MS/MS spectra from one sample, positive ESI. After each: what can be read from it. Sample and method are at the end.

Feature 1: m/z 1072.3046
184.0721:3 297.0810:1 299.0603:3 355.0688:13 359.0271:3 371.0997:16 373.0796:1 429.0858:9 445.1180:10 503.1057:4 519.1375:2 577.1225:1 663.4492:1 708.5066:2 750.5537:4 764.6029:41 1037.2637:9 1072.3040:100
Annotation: Likely siloxane background ion. A better scan would help confirm this. tR 464 s.

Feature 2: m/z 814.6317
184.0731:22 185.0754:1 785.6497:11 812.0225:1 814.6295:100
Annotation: Likely formula C46H88NO8P ([M+H]+, ion C46H89NO8P+). Class: Glycerophospholipids. tR 465 s.
Annotated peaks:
  814.6295 = C46H89NO8P+ precursor
  184.0731 = C5H15NO4P+

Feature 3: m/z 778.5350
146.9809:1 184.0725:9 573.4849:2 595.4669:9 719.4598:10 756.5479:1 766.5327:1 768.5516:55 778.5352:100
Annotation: Best ion formula, uncertain: C44H77NO8P+. A better scan would help confirm this. tR 364 s.

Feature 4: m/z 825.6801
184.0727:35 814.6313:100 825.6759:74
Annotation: Best ion formula, uncertain: C48H94N2O6P+. A better scan would help confirm this. tR 466 s.

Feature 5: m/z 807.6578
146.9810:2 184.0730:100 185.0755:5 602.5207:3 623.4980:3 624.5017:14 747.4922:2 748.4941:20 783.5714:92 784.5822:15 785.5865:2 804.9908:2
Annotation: Best ion formula, uncertain: C44H92N2O8P+. tR 400 s.

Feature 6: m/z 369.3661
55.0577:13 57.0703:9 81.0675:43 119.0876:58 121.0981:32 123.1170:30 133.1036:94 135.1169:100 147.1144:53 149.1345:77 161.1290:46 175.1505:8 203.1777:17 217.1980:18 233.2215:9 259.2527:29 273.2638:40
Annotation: Fragments with one fitting formula: 135.1169 C10H15+, 123.1170 C9H15+, 57.0703 C4H9+. No formula scored well. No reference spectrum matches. tR 375 s.

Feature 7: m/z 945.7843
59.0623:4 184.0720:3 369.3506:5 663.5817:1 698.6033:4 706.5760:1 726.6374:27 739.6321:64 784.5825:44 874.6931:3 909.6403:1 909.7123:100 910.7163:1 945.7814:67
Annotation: Best ion formula, uncertain: C57H105N2O8+. Another ion of the same compound would help confirm this. tR 513 s.

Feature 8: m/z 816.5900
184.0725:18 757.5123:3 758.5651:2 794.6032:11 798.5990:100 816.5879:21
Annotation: Best ion formula, uncertain: C48H83NO7P+. A better scan would help confirm this. Some main peaks are unassigned, so the spectrum may be mixed. tR 413 s.

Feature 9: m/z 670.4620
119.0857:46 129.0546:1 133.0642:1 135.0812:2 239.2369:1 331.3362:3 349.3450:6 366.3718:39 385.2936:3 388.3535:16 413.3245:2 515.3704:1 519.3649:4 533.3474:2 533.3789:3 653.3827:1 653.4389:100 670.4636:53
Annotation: Best ion formula, uncertain: C40H64NO7+. A better scan would help confirm this. tR 326 s.
Annotated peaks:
  670.4636 = C40H64NO7+ precursor
  653.4389 = C40H61O7+ (NH3 lost)
  519.3649 = C31H51O6+ (C9H13NO lost)
  366.3718 = C24H48NO+
  349.3450 = C24H45O+
  119.0857 = C9H11+

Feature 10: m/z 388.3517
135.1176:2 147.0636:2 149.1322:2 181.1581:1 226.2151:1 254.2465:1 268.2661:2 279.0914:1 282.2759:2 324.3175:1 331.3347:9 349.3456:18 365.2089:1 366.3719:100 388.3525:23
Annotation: Best ion formula, uncertain: C24H47NNaO+. Another ion of the same compound would help confirm this. Some main peaks are unassigned, so the spectrum may be mixed. tR 326 s.

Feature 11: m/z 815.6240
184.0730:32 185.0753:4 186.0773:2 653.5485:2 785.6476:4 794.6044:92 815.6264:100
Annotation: Best ion formula, uncertain: C45H88N2O8P+. A better scan would help confirm this. tR 443 s.

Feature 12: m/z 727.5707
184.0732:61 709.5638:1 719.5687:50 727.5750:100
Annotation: Best ion formula, uncertain: C41H80N2O6P+. tR 341 s.
Annotated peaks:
  727.5750 = C41H80N2O6P+ precursor
  184.0732 = C5H15NO4P+

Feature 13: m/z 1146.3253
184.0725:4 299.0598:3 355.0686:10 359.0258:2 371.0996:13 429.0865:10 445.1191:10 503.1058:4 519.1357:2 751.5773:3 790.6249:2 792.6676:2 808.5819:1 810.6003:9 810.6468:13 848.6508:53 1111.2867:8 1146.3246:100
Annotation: Likely siloxane background ion. A better scan would help confirm this. tR 484 s.

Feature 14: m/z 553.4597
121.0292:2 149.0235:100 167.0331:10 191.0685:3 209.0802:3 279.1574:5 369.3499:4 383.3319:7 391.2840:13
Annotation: Best ion formula, uncertain: C35H62NaO3+. Another ion of the same compound would help confirm this. tR 496 s.

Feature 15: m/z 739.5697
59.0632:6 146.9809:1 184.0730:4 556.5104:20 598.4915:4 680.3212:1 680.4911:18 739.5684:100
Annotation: Likely formula C40H81N2O6P ([M+Na]+, ion C40H81N2NaO6P+). Class: Sphingolipids. tR 373 s.
Annotated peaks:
  739.5684 = C40H81N2NaO6P+ precursor
  556.5104 = C37H66NO2+ (C3H15NNaO4P lost)
  146.9809 = C2H5NaO4P+

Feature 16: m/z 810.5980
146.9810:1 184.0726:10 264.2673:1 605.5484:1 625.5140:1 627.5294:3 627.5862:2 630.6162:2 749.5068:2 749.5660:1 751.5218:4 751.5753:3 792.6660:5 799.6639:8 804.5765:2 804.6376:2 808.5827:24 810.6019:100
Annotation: Composition C46H85NO8P+; not identified further. tR 471 s.

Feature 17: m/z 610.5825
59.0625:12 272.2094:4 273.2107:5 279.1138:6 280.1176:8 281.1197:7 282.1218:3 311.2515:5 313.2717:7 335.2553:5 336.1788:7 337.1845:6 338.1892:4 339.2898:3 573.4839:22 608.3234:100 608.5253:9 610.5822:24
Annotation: Likely inorganic or metal-containing ion. A better scan would help confirm this. tR 441 s.

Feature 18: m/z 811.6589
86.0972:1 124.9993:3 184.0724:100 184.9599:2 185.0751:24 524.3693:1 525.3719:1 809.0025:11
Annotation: Best ion formula, uncertain: C47H90N2O6P+. What was isolated is the M+2 isotope of that ion. tR 423 s.

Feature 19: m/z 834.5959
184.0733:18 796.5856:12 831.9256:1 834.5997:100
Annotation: Likely formula C48H84NO8P ([M+H]+, ion C48H85NO8P+). Class: Glycerophospholipids. tR 403 s.
Annotated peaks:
  834.5997 = C48H85NO8P+ precursor
  796.5856 = C45H83NO8P+ (C3H2 lost)
  184.0733 = C5H15NO4P+

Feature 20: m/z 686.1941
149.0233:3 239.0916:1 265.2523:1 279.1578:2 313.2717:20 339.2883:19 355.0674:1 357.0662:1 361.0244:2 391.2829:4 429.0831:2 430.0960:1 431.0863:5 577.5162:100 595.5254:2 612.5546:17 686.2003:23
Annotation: Likely siloxane background ion. A better scan would help confirm this. tR 483 s.

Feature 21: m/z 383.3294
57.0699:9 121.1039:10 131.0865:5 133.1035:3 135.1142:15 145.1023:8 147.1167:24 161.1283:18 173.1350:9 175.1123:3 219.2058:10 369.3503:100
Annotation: Fragments with one fitting formula: 147.1167 C11H15+, 57.0699 C4H9+. No formula scored well. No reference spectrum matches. tR 495 s.

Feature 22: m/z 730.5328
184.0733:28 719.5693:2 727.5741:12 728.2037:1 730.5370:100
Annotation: Likely formula C40H76NO8P ([M+H]+, ion C40H77NO8P+). tR 342 s.
Annotated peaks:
  730.5370 = C40H77NO8P+ precursor
  184.0733 = C5H15NO4P+

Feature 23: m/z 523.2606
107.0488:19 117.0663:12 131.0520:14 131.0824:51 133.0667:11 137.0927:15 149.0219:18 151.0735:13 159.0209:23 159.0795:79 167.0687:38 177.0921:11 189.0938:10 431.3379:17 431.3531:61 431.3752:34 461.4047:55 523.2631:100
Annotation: No formula scored well. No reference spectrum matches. tR 321 s.

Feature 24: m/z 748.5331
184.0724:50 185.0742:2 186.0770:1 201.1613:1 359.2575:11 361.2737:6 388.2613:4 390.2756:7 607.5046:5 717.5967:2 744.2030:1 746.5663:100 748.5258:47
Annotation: Likely formula C43H74NO7P ([M+H]+, ion C43H75NO7P+). tR 386 s.

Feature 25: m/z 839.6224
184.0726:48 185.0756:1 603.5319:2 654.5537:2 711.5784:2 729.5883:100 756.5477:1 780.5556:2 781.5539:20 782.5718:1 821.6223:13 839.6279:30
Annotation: Likely formula C47H84NO8P ([M+NH4]+, ion C47H88N2O8P+). tR 370 s.
Annotated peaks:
  839.6279 = C47H88N2O8P+ precursor
  184.0726 = C5H15NO4P+

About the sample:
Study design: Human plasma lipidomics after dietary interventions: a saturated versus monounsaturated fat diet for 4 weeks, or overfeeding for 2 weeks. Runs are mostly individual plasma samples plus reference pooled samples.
Run type: pooled QC
Title: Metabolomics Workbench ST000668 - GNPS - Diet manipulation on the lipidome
